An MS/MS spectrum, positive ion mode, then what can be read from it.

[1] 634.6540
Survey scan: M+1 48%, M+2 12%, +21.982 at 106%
strong (>30%): 634.6534 [C42H84NO2+ precursor]
medium (5-30%): 282.2807 [C18H36NO+] 620.6002
weak (<5%): 238.2532 [C16H32N+] 252.2703 [C17H34N+] 256.2642 [C16H34NO+] 264.2699 [C18H34N+] 265.2532 [C18H33O+] 300.2918 [C18H38NO2+] 310.3117 [C20H40NO+] 328.3235 [C20H42NO2+] 356.3540 [C22H46NO2+] 396.4228 [C26H54NO+] 517.4289 518.4406 602.5905 616.6402 [C42H82NO+ (loss of H2O)] 617.6475
Result: Ion formula probably C42H84NO2+. Likely class: Sphingolipids. (p = 0.75). RT = 739 s

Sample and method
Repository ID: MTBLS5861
